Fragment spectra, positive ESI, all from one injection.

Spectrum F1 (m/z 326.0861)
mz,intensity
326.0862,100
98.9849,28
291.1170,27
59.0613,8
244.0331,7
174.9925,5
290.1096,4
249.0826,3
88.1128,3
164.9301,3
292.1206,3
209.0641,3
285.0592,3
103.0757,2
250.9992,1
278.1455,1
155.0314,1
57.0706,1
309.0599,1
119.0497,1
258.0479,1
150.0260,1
[M+H]+ of C18H13ClFN3, probably Midazolam, Cc1ncc2n1-c1ccc(Cl)cc1C(c1ccccc1F)=NC2. Retention time: 0.9 min.

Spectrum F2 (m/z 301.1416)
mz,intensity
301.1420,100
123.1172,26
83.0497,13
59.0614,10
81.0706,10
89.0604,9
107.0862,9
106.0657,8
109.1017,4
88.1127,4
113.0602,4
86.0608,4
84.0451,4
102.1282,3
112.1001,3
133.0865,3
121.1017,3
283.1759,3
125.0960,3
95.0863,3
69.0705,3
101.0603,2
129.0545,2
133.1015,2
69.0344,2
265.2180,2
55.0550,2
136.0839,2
Ion formula probably C16H22NaO4+. The call may need more than this one scan. Confidence 0.74. Retention time: 0.9 min.
Assigned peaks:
- 301.1420: precursor
- 133.1015: C10H13+
- 129.0545: C6H9O3+
- 125.0960: C8H13O+
- 123.1172: C9H15+
- 121.1017: C9H13+
- 113.0602: C6H9O2+
- 109.1017: C8H13+
- 107.0862: C8H11+
- 101.0603: C5H9O2+
- 95.0863: C7H11+
- 83.0497: C5H7O+
- 81.0706: C6H9+
- 69.0705: C5H9+
- 69.0344: C4H5O+
- 55.0550: C4H7+

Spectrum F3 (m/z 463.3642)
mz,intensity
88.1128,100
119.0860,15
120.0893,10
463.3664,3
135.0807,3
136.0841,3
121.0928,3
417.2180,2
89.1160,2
Candidate ion formulas, none certain: C26H47N4O3+ (score 0.11, explains 64%). By mass alone: 119.0860 C9H11+, 88.1128 C5H14N+. Retention time: 0.9 min.

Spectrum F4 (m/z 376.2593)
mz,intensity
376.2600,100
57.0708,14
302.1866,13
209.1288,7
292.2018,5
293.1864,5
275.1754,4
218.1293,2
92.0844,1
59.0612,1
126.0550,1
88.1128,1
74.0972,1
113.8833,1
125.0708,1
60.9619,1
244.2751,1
[M+H]+ of C21H33N3O3, probably CC(C)(C)C(=O)Nc1cc(NC(=O)C(C)(C)C)cc(NC(=O)C(C)(C)C)c1. Confidence 0.73. Retention time: 0.9 min.
Assigned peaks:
- 376.2600: precursor
- 293.1864: C16H25N2O3+ loss of C5H9N
- 218.1293: C12H16N3O+
- 209.1288: C11H17N2O2+
- 126.0550: C6H8NO2+
- 125.0708: C6H9N2O+
- 88.1128: C5H14N+
- 74.0972: C4H12N+
- 59.0612: C2H7N2+
- 57.0708: C4H9+ (*C(C)(C)C)
Ranked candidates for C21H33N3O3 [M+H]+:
- CC(C)(C)C(=O)Nc1cc(NC(=O)C(C)(C)C)cc(NC(=O)C(C)(C)C)c1, p=73%
- other, p=27%

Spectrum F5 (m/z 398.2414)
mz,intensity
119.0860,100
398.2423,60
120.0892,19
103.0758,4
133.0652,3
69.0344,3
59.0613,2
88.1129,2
Ion C21H33N3NaO3+, likely [M+Na]+ of C21H33N3O3; structure open. This ion alone may not settle the call. Confidence 0.72. Retention time: 0.9 min.
Assigned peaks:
- 398.2423: precursor
- 119.0860: C9H11+
- 103.0758: C5H11O2+

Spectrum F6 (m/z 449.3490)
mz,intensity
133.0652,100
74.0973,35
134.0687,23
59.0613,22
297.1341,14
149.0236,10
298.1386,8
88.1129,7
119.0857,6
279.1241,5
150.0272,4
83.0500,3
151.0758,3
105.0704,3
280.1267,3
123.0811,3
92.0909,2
Candidate ion formulas, none certain: C25H45N4O3+ (score 0.19, explains 58%). By mass alone: 149.0236 C8H5O3+, 119.0857 C9H11+, 88.1129 C5H14N+, 74.0973 C4H12N+. Retention time: 1.0 min.

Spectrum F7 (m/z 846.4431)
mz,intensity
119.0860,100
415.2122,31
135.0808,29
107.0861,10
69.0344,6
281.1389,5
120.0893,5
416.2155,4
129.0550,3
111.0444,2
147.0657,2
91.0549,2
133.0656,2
Ion formula probably C48H64NO12+. This ion alone may not settle the call. Confidence 0.63. Retention time: 1.0 min.
Assigned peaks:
- 415.2122: C24H31O6+
- 281.1389: C15H21O5+
- 135.0808: C9H11O+
- 119.0860: C9H11+
- 107.0861: C8H11+
- 69.0344: C4H5O+

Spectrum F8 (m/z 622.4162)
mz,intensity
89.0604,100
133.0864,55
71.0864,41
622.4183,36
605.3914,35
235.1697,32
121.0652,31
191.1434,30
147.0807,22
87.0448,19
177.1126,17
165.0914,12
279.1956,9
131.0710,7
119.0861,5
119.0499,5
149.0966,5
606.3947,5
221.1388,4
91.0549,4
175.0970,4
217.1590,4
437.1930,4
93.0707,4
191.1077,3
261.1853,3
Ion C31H60NO11+, likely [M+NH4]+ of C31H56O11; structure open. Confidence 0.87. Retention time: 1.0 min.
Assigned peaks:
- 622.4183: precursor
- 605.3914: C31H57O11+ loss of NH3
- 235.1697: C15H23O2+
- 221.1388: C10H21O5+
- 217.1590: C15H21O+
- 191.1434: C13H19O+
- 177.1126: C8H17O4+
- 175.0970: C8H15O4+
- 165.0914: C10H13O2+
- 149.0966: C10H13O+
- 147.0807: C10H11O+
- 133.0864: C6H13O3+
- 131.0710: C6H11O3+
- 121.0652: C8H9O+
- 119.0861: C9H11+
- 119.0499: C8H7O+
- 91.0549: C7H7+
- 89.0604: C4H9O2+
- 87.0448: C4H7O2+
- 71.0864: C5H11+
Ranked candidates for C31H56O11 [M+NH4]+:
- CCC(C)(C)c1ccc(OCCOCCOCCOCCOCCOCCOCCOCCOCCOCCO)cc1 (in silico), p=15%
- other, p=85%

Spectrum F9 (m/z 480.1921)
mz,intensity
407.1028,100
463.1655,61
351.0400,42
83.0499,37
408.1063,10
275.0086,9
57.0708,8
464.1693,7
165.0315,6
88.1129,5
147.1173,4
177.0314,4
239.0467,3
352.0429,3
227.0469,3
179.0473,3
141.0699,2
Ion formula probably C20H36NO8P2+. Confidence 0.64. Retention time: 1.0 min.
Assigned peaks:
- 463.1655: C20H33O8P2+ loss of NH3
- 407.1028: C16H25O8P2+ loss of C4H11N
- 351.0400: C12H17O8P2+
- 275.0086: C6H13O8P2+
- 165.0315: C5H10O4P+
- 147.1173: C11H15+
- 83.0499: C5H7O+
- 57.0708: C4H9+
Ranked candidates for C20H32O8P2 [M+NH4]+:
- COP1(=O)OCC2(CO1)COP(=O)(Oc1ccc(C(C)(C)C)cc1C(C)(C)C)OC2 (in silico), p=12%
- other, p=88%

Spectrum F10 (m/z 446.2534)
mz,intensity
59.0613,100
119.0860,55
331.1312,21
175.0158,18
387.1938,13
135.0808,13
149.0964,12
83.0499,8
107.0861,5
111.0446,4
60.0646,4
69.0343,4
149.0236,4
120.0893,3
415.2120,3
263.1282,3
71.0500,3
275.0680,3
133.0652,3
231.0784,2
Ion formula probably C25H36NO6+. A better scan would help confirm this. Much of the strong signal is not assigned to this ion. Retention time: 1.0 min.

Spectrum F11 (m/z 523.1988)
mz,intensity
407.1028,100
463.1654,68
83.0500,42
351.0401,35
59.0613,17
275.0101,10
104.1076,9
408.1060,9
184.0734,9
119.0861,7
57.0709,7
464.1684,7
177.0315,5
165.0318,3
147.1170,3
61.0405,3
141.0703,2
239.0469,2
By mass alone: 119.0861 C9H11+, 104.1076 C5H14NO+, 83.0500 C5H7O+. Retention time: 1.0 min.

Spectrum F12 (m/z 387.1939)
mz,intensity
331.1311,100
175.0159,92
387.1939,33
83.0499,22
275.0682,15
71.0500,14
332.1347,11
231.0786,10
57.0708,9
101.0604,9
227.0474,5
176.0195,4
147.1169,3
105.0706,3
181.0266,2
Ion formula probably C21H27N2O5+. Confidence 0.75. Retention time: 1.0 min.
Assigned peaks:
- 387.1939: precursor
- 331.1311: C17H19N2O5+ loss of C4H8
- 275.0682: C13H11N2O5+
- 101.0604: C5H9O2+
- 83.0499: C5H7O+
- 71.0500: C4H7O+
- 57.0708: C4H9+

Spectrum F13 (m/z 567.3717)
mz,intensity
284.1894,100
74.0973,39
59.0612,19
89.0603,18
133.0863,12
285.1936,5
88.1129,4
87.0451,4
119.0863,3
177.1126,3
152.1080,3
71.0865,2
Possibly a dimer of the ion at 284.1894. By mass alone: 133.0863 C6H13O3+, 89.0603 C4H9O2+, 74.0973 C4H12N+, 59.0612 C2H7N2+. Commonly read as 89.0603 (polyethylene glycol unit), though other structures fit. Retention time: 1.0 min.

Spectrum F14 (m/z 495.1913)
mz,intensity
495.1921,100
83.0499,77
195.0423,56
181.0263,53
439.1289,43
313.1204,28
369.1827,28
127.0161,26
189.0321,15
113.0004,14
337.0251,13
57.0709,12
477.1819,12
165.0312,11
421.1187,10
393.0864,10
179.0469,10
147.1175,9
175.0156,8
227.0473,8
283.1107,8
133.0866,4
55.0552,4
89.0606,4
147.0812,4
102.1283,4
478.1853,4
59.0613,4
Losses from the precursor: H2O to 477.1819, C4H8 to 439.1289. By mass alone: 147.1175 C11H15+, 133.0866 C6H13O3+, 102.1283 C6H16N+, 89.0606 C4H9O2+, 83.0499 C5H7O+. Retention time: 1.0 min.

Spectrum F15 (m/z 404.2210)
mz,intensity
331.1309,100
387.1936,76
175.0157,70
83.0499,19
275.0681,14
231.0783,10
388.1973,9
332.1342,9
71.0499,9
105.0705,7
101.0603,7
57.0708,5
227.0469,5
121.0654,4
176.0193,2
Likely metal adduct ion. Confidence 0.57. Retention time: 1.0 min.

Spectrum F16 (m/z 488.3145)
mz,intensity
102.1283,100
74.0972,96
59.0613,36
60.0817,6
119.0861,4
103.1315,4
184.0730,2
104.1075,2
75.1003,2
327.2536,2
By mass alone: 102.1283 C6H16N+, 74.0972 C4H12N+. Retention time: 1.0 min.

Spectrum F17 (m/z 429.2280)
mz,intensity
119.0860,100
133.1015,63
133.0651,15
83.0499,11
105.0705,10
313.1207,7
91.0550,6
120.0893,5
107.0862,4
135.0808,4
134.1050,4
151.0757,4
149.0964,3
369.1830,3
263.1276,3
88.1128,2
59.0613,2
Ion C25H33O6+, likely [M+H]+ of C25H32O6; structure open. A better scan would help confirm this. Confidence 0.70. Retention time: 1.0 min.
Assigned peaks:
- 135.0808: C9H11O+
- 133.1015: C10H13+
- 133.0651: C9H9O+
- 119.0860: C9H11+
- 107.0862: C8H11+
- 105.0705: C8H9+
- 91.0550: C7H7+
- 83.0499: C5H7O+

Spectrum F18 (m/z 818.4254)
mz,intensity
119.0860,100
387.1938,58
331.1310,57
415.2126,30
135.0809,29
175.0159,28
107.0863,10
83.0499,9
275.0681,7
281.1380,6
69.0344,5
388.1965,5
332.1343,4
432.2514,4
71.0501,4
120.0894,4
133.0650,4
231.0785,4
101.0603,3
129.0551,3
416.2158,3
By mass alone: 135.0809 C9H11O+, 119.0860 C9H11+, 107.0863 C8H11+, 83.0499 C5H7O+, 69.0344 C4H5O+. Retention time: 1.0 min.

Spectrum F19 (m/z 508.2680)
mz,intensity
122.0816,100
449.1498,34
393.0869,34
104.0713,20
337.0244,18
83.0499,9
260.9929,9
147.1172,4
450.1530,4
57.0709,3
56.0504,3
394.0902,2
By mass alone: 122.0816 C4H12NO3+, 104.0713 C4H10NO2+, 83.0499 C5H7O+. Retention time: 1.0 min.

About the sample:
Organism: Homo sapiens
Sample: material: plasma; extract: chloroform/methanol (2:1); method: positive mode (ESI+)
Dataset: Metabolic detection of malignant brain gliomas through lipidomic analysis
